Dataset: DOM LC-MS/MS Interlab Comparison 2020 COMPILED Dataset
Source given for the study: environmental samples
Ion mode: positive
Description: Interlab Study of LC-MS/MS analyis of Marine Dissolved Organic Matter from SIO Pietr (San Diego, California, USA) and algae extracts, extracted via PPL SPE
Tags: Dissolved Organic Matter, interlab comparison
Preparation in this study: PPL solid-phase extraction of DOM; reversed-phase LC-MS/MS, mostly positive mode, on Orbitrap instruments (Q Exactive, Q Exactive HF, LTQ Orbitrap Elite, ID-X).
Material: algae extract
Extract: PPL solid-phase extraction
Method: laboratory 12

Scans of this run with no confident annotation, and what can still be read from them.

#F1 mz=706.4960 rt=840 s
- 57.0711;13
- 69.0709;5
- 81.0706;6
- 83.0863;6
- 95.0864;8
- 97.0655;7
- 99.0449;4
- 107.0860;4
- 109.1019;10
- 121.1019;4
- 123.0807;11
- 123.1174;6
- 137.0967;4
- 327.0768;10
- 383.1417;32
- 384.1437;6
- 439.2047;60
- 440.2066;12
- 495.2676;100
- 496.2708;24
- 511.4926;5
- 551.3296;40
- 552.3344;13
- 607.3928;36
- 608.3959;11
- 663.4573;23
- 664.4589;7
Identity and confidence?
Small ions: 109.1019 C8H13+, 97.0655 C6H9O+, 95.0864 C7H11+, 83.0863 C6H11+, 81.0706 C6H9+, 69.0709 C5H9+.

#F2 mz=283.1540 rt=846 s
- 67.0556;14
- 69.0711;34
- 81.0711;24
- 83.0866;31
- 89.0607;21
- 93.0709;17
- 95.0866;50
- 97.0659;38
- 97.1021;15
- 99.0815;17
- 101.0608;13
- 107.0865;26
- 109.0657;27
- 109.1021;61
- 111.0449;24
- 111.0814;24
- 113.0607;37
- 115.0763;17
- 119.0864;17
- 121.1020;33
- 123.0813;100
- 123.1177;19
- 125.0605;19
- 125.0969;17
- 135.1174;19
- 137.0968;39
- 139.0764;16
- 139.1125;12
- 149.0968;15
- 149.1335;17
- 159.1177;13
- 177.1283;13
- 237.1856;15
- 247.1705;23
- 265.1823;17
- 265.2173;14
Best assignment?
Ion C15H23O5+, likely [M+H]+ of C15H22O5; structure open. Estimated probability 0.74.
Peak assignments: 67.0556 C5H7+; 69.0711 C5H9+; 81.0711 C6H9+; 83.0866 C6H11+; 89.0607 C4H9O2+; 93.0709 C7H9+; 95.0866 C7H11+; 97.0659 C6H9O+; 97.1021 C7H13+; 99.0815 C6H11O+; 101.0608 C5H9O2+; 107.0865 C8H11+; 109.0657 C7H9O+; 109.1021 C8H13+; 111.0449 C6H7O2+; 111.0814 C7H11O+; 113.0607 C6H9O2+; 115.0763 C6H11O2+; 119.0864 C9H11+; 125.0605 C7H9O2+; 139.0764 C8H11O2+; 139.1125 C9H15O+; 149.0968 C10H13O+; 149.1335 C11H17+; 159.1177 C12H15+; 177.1283 C12H17O+
Chance of each structure for C15H22O5 [M+H]+: artemisinin, CC1CCC2C(C)C(=O)OC3OC4(C)CCC1C32OO4, p=0.17; CC(C=CC1(O)C2(C)COC1(C)CC(O)C2)=CC(=O)O, p=0.09; CC1CCC23OOC(C)(O2)C2OC3(C1)C(C)C(=O)C2C, p=0.05; something else, p=0.69

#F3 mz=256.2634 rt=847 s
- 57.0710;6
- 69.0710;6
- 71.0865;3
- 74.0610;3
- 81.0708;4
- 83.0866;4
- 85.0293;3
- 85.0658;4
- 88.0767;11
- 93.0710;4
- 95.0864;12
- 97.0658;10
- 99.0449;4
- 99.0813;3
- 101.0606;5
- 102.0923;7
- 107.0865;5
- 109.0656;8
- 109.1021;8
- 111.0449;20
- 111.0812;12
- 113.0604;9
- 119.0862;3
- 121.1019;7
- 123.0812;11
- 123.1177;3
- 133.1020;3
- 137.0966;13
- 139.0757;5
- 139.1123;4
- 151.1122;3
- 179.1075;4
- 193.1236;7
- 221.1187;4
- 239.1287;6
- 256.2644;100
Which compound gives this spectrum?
Ion C16H34NO+, likely [M+H]+ of C16H33NO; structure open. Estimated probability 0.80.
Peak assignments: 57.0710 C4H9+; 69.0710 C5H9+; 71.0865 C5H11+; 74.0610 C3H8NO+; 81.0708 C6H9+; 83.0866 C6H11+; 85.0658 C5H9O+; 88.0767 C4H10NO+; 93.0710 C7H9+; 95.0864 C7H11+; 97.0658 C6H9O+; 99.0813 C6H11O+; 102.0923 C5H12NO+; 107.0865 C8H11+; 109.1021 C8H13+; 111.0812 C7H11O+; 139.1123 C9H15O+; 256.2644 C16H34NO+ precursor
Chance of each structure for C16H33NO [M+H]+: Palmitamide, CCCCCCCCCCCCCCCC(N)=O, p=0.16; something else, p=0.84

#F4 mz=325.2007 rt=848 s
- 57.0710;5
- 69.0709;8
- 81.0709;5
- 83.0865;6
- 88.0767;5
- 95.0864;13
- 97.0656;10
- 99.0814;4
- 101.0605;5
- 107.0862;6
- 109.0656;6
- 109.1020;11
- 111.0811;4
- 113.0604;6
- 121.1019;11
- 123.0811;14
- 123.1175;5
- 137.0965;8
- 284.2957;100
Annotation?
Best ion formula, uncertain: C18H29O5+. This spectrum alone may not be enough to confirm it. Much of the strong signal is not assigned to this ion.

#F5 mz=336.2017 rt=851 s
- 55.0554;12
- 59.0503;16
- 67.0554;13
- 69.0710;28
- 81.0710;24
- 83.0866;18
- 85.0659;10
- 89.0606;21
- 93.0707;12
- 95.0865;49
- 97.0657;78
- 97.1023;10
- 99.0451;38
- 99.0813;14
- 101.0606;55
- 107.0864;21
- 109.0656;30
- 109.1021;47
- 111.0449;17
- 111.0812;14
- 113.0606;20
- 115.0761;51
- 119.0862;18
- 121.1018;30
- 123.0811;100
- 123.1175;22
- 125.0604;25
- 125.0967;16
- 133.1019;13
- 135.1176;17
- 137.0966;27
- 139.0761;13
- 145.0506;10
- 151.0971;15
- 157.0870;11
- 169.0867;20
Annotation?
Ion C15H30NO7+, likely [M+NH4]+ of C15H26O7; structure open. Estimated probability 0.86.
Peak assignments: 55.0554 C4H7+; 59.0503 C3H7O+; 67.0554 C5H7+; 69.0710 C5H9+; 81.0710 C6H9+; 83.0866 C6H11+; 85.0659 C5H9O+; 89.0606 C4H9O2+; 93.0707 C7H9+; 95.0865 C7H11+; 97.0657 C6H9O+; 97.1023 C7H13+; 99.0451 C5H7O2+; 99.0813 C6H11O+; 101.0606 C5H9O2+; 107.0864 C8H11+; 109.0656 C7H9O+; 109.1021 C8H13+; 111.0449 C6H7O2+; 111.0812 C7H11O+; 113.0606 C6H9O2+; 115.0761 C6H11O2+; 119.0862 C9H11+; 125.0604 C7H9O2+; 139.0761 C8H11O2+; 145.0506 C6H9O4+; 151.0971 C6H15O4+; 157.0870 C8H13O3+; 169.0867 C9H13O3+

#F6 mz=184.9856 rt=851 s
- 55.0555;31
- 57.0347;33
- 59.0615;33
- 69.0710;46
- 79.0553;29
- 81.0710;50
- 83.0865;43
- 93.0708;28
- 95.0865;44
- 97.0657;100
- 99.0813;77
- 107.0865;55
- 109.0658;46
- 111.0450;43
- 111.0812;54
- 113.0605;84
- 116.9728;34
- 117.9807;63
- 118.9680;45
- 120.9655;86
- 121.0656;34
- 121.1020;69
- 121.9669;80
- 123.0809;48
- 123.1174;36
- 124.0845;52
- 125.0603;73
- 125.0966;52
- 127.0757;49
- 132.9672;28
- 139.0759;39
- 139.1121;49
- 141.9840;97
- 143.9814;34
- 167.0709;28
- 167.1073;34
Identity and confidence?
Reads as inorganic or metal-containing ion. A better scan would help confirm this. Estimated probability 0.78.

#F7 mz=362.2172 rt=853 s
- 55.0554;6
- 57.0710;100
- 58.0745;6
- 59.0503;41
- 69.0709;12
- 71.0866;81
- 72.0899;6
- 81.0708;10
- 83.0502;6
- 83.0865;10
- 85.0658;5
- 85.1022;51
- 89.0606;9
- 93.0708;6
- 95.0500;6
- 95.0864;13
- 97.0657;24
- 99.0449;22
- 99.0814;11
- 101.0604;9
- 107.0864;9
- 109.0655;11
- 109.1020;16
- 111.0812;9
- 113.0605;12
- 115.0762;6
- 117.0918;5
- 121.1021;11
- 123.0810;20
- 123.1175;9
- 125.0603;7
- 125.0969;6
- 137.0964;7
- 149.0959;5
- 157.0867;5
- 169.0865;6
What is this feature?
Small ions: 157.0867 C8H13O3+, 125.0603 C7H9O2+, 117.0918 C6H13O2+, 115.0762 C6H11O2+, 113.0605 C6H9O2+, 111.0812 C7H11O+, 109.1020 C8H13+, 109.0655 C7H9O+, 107.0864 C8H11+, 101.0604 C5H9O2+, 99.0814 C6H11O+, 99.0449 C5H7O2+, 97.0657 C6H9O+, 95.0864 C7H11+, 95.0500 C6H7O+, 93.0708 C7H9+, 89.0606 C4H9O2+, 85.1022 C6H13+, 85.0658 C5H9O+, 83.0865 C6H11+, 83.0502 C5H7O+, 81.0708 C6H9+, 71.0866 C5H11+, 69.0709 C5H9+.

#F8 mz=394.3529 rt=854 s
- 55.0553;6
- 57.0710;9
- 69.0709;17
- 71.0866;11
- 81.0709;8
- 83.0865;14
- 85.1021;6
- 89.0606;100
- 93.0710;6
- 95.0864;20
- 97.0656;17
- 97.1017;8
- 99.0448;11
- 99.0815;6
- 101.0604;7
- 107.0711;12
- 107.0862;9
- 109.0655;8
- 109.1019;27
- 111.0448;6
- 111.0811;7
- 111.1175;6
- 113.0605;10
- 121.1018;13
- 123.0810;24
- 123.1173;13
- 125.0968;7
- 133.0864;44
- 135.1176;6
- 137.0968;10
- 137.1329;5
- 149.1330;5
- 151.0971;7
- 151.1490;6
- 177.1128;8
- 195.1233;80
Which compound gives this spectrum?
Ion C21H48NO5+, likely [M+NH4]+ of C21H44O5; structure open. Likely class: Organooxygen compounds. A better scan would help confirm this. Estimated probability 0.91.
Peak assignments: 55.0553 C4H7+; 57.0710 C4H9+; 69.0709 C5H9+; 71.0866 C5H11+; 81.0709 C6H9+; 83.0865 C6H11+; 85.1021 C6H13+; 93.0710 C7H9+; 95.0864 C7H11+; 97.0656 C6H9O+; 97.1017 C7H13+; 99.0448 C5H7O2+; 99.0815 C6H11O+; 101.0604 C5H9O2+; 107.0711 C4H11O3+; 107.0862 C8H11+; 109.0655 C7H9O+; 109.1019 C8H13+; 111.0448 C6H7O2+; 111.0811 C7H11O+; 111.1175 C8H15+; 113.0605 C6H9O2+; 137.1329 C10H17+; 149.1330 C11H17+; 151.0971 C6H15O4+; 151.1490 C11H19+; 195.1233 C8H19O5+
Chance of each structure for C21H44O5 [M+NH4]+: 2-[2-[2-(2-tridecoxyethoxy)ethoxy]ethoxy]ethanol, CCCCCCCCCCCCCOCCOCCOCCOCCO, p=0.12; 2-[2-[2-(2-tridecan-7-yloxyethoxy)ethoxy]ethoxy]ethanol, CCCCCCC(CCCCCC)OCCOCCOCCOCCO, p=0.06; CCCCCCCCCCCC(C)OCCOCCOCCOCCO (in silico), p=0.04; something else, p=0.78

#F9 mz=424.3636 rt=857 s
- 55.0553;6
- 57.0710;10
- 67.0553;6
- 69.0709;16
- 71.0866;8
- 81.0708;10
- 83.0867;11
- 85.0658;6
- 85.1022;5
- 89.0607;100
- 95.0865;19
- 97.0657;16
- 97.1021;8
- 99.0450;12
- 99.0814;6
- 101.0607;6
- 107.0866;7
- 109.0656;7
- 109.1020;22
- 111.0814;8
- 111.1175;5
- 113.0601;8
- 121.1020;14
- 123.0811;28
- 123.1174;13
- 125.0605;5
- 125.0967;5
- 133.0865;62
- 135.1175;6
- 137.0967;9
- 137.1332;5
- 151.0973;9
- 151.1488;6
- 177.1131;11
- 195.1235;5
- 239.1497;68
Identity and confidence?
Ion C22H50NO6+, likely [M+NH4]+ of C22H46O6; structure open. Estimated probability 0.80.
Peak assignments: 55.0553 C4H7+; 57.0710 C4H9+; 67.0553 C5H7+; 69.0709 C5H9+; 71.0866 C5H11+; 81.0708 C6H9+; 83.0867 C6H11+; 85.0658 C5H9O+; 85.1022 C6H13+; 95.0865 C7H11+; 97.0657 C6H9O+; 97.1021 C7H13+; 99.0450 C5H7O2+; 99.0814 C6H11O+; 101.0607 C5H9O2+; 107.0866 C8H11+; 109.0656 C7H9O+; 109.1020 C8H13+; 111.0814 C7H11O+; 111.1175 C8H15+; 113.0601 C6H9O2+; 125.0605 C7H9O2+; 137.1332 C10H17+; 151.0973 C6H15O4+; 151.1488 C11H19+; 195.1235 C8H19O5+; 239.1497 C10H23O6+
Chance of each structure for C22H46O6 [M+NH4]+: Laureth-5, CCCCCCCCCCCCOCCOCCOCCOCCOCCO, p=0.30; CCCCCCCC(CCCC)OCCOCCOCCOCCOCCO, p=0.08; CCCCC(C)CCCCCCOCCOCCOCCOCCOCCO, p=0.05; CCCCCCCCCCCCC(O)COCCOCCOCCOCCO, p=0.05; CCCCCCCC(C)CCCOCCOCCOCCOCCOCCO, p=0.04; something else, p=0.48

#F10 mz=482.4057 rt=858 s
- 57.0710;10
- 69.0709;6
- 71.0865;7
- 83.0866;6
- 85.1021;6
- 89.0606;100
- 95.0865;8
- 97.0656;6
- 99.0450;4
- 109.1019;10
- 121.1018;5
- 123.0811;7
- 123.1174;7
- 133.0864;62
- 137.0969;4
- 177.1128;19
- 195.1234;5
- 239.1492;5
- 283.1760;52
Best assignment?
Ion C25H56NO7+, likely [M+NH4]+ of C25H52O7; structure open. Estimated probability 0.85.
Peak assignments: 57.0710 C4H9+; 69.0709 C5H9+; 71.0865 C5H11+; 83.0866 C6H11+; 85.1021 C6H13+; 95.0865 C7H11+; 97.0656 C6H9O+; 99.0450 C5H7O2+; 109.1019 C8H13+; 195.1234 C8H19O5+; 283.1760 C12H27O7+
Chance of each structure for C25H52O7 [M+NH4]+: CCCCCCCCCCCCCOCCOCCOCCOCCOCCOCCO, p=0.13; CCCCCCCCCCCC(C)OCCOCCOCCOCCOCCOCCO (in silico), p=0.07; something else, p=0.80

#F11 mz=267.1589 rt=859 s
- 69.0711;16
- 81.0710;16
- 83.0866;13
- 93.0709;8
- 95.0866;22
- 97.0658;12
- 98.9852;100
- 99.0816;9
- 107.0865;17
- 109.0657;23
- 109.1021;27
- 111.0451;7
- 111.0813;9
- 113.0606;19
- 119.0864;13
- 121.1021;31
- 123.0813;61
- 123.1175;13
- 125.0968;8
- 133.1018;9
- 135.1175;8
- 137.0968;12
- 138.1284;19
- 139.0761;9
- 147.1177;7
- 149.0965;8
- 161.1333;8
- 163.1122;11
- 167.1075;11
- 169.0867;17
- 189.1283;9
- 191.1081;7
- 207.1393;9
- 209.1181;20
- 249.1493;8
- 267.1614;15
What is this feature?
Ion formula C15H23O4+; adduct and structure open. Estimated probability 0.99.
Peak assignments: 69.0711 C5H9+; 81.0710 C6H9+; 83.0866 C6H11+; 93.0709 C7H9+; 95.0866 C7H11+; 97.0658 C6H9O+; 99.0816 C6H11O+; 107.0865 C8H11+; 109.0657 C7H9O+; 109.1021 C8H13+; 111.0451 C6H7O2+; 111.0813 C7H11O+; 113.0606 C6H9O2+; 119.0864 C9H11+; 139.0761 C8H11O2+; 147.1177 C11H15+; 149.0965 C10H13O+; 161.1333 C12H17+; 163.1122 C11H15O+; 167.1075 C10H15O2+; 169.0867 C9H13O3+ (loss of C6H10O); 189.1283 C13H17O+ (loss of C2H6O3); 191.1081 C12H15O2+ (loss of C3H8O2); 207.1393 C13H19O2+ (loss of C2H4O2); 209.1181 C12H17O3+ (loss of C3H6O); 249.1493 C15H21O3+ (loss of H2O); 267.1614 C15H23O4+ precursor

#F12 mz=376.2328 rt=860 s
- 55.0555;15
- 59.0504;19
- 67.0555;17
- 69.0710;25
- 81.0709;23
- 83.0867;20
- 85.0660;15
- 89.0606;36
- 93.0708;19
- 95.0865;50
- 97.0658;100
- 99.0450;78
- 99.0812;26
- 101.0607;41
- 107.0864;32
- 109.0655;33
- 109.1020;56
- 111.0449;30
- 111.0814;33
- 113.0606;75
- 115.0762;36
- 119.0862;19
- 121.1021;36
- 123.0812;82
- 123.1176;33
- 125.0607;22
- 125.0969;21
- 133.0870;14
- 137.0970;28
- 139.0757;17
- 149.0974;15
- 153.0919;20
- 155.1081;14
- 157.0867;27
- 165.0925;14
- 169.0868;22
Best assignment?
Best ion formula, uncertain: C18H34NO7+. Estimated probability 0.65.
Peak assignments: 55.0555 C4H7+; 59.0504 C3H7O+; 67.0555 C5H7+; 69.0710 C5H9+; 81.0709 C6H9+; 83.0867 C6H11+; 85.0660 C5H9O+; 89.0606 C4H9O2+; 93.0708 C7H9+; 95.0865 C7H11+; 97.0658 C6H9O+; 99.0450 C5H7O2+; 99.0812 C6H11O+; 101.0607 C5H9O2+; 107.0864 C8H11+; 109.0655 C7H9O+; 109.1020 C8H13+; 111.0449 C6H7O2+; 111.0814 C7H11O+; 113.0606 C6H9O2+; 115.0762 C6H11O2+; 119.0862 C9H11+; 125.0607 C7H9O2+; 139.0757 C8H11O2+; 149.0974 C10H13O+; 153.0919 C9H13O2+; 155.1081 C9H15O2+; 157.0867 C8H13O3+; 165.0925 C10H13O2+; 169.0868 C9H13O3+

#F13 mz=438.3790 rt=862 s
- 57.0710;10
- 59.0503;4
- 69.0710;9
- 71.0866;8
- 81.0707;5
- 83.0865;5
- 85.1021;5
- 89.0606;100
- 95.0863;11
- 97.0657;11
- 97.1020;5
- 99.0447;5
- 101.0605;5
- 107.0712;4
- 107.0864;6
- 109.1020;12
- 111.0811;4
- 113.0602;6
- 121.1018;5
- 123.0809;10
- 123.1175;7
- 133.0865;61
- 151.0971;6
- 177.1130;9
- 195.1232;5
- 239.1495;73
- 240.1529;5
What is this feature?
Ion C23H52NO6+, likely [M+NH4]+ of C23H48O6; structure open. Likely class: Organooxygen compounds. Estimated probability 0.90.
Peak assignments: 57.0710 C4H9+; 59.0503 C3H7O+; 69.0710 C5H9+; 71.0866 C5H11+; 81.0707 C6H9+; 83.0865 C6H11+; 85.1021 C6H13+; 95.0863 C7H11+; 97.0657 C6H9O+; 97.1020 C7H13+; 99.0447 C5H7O2+; 101.0605 C5H9O2+; 107.0712 C4H11O3+; 107.0864 C8H11+; 109.1020 C8H13+; 111.0811 C7H11O+; 113.0602 C6H9O2+; 151.0971 C6H15O4+; 195.1232 C8H19O5+; 239.1495 C10H23O6+
Chance of each structure for C23H48O6 [M+NH4]+: 2-[2-[2-[2-(2-tridecoxyethoxy)ethoxy]ethoxy]ethoxy]ethanol, CCCCCCCCCCCCCOCCOCCOCCOCCOCCO, p=0.30; something else, p=0.70

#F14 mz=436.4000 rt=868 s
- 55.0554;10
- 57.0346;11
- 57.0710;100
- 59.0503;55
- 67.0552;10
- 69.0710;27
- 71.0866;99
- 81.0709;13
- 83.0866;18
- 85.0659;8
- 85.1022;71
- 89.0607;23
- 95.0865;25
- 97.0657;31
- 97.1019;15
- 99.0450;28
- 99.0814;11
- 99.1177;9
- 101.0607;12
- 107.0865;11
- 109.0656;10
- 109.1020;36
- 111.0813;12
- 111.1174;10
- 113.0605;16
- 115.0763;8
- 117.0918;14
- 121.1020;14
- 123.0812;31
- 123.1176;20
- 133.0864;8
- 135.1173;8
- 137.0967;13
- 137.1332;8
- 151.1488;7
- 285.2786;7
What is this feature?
[M+NH4]+ of C24H50O5; a weak lead is 1-[2-[2-[2-(2-butoxyethoxy)ethoxy]ethoxy]ethoxy]dodecane, CCCCCCCCCCCCOCCOCCOCCOCCOCCCC or something close to it. Likely class: Organooxygen compounds. A better scan would help confirm this. Estimated probability 0.59.
Peak assignments: 55.0554 C4H7+; 57.0346 C3H5O+; 57.0710 C4H9+; 59.0503 C3H7O+; 67.0552 C5H7+; 69.0710 C5H9+; 71.0866 C5H11+; 81.0709 C6H9+; 83.0866 C6H11+; 85.0659 C5H9O+; 85.1022 C6H13+; 95.0865 C7H11+; 97.0657 C6H9O+; 97.1019 C7H13+; 99.0450 C5H7O2+; 99.0814 C6H11O+; 99.1177 C7H15+; 101.0607 C5H9O2+; 107.0865 C8H11+; 109.0656 C7H9O+; 109.1020 C8H13+; 111.0813 C7H11O+; 111.1174 C8H15+; 113.0605 C6H9O2+; 115.0763 C6H11O2+; 117.0918 C6H13O2+; 137.1332 C10H17+; 151.1488 C11H19+
Chance of each structure for C24H50O5 [M+NH4]+: 1-[2-[2-[2-(2-butoxyethoxy)ethoxy]ethoxy]ethoxy]dodecane, CCCCCCCCCCCCOCCOCCOCCOCCOCCCC, p=0.59; something else, p=0.41

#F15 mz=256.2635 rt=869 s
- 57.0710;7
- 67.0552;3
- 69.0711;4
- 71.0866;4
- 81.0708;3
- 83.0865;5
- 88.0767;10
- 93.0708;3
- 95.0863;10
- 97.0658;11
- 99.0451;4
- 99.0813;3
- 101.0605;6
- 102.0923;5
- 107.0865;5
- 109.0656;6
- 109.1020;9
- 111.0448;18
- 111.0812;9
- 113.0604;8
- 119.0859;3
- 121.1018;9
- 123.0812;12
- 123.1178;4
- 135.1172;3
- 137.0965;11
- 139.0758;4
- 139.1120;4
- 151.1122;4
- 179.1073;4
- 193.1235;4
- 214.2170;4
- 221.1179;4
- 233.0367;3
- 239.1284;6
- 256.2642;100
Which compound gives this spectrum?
Ion C16H34NO+, likely [M+H]+ of C16H33NO; structure open. A better scan would help confirm this. Estimated probability 0.75.
Peak assignments: 57.0710 C4H9+; 67.0552 C5H7+; 69.0711 C5H9+; 71.0866 C5H11+; 81.0708 C6H9+; 83.0865 C6H11+; 88.0767 C4H10NO+; 93.0708 C7H9+; 95.0863 C7H11+; 97.0658 C6H9O+; 99.0813 C6H11O+; 102.0923 C5H12NO+; 107.0865 C8H11+; 109.1020 C8H13+; 111.0812 C7H11O+; 139.1120 C9H15O+; 214.2170 C13H28NO+ (loss of C3H6); 256.2642 C16H34NO+ precursor
Chance of each structure for C16H33NO [M+H]+: Palmitamide, CCCCCCCCCCCCCCCC(N)=O, p=0.18; something else, p=0.82

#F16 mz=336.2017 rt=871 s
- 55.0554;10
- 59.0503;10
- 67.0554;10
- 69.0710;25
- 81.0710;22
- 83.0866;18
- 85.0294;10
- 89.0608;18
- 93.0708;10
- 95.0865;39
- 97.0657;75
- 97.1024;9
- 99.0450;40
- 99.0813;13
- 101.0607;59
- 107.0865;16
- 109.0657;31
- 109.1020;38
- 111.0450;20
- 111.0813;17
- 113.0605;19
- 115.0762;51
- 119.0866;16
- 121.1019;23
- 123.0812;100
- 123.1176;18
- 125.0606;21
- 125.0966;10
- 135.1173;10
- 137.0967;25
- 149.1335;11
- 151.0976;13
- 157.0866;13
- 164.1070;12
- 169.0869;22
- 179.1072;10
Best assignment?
Ion C15H30NO7+, likely [M+NH4]+ of C15H26O7; structure open. Estimated probability 0.86.
Peak assignments: 55.0554 C4H7+; 59.0503 C3H7O+; 67.0554 C5H7+; 69.0710 C5H9+; 81.0710 C6H9+; 83.0866 C6H11+; 85.0294 C4H5O2+; 89.0608 C4H9O2+; 93.0708 C7H9+; 95.0865 C7H11+; 97.0657 C6H9O+; 97.1024 C7H13+; 99.0450 C5H7O2+; 99.0813 C6H11O+; 101.0607 C5H9O2+; 107.0865 C8H11+; 109.0657 C7H9O+; 109.1020 C8H13+; 111.0450 C6H7O2+; 111.0813 C7H11O+; 113.0605 C6H9O2+; 115.0762 C6H11O2+; 119.0866 C9H11+; 125.0606 C7H9O2+; 149.1335 C11H17+; 151.0976 C6H15O4+; 157.0866 C8H13O3+; 169.0869 C9H13O3+; 179.1072 C11H15O2+
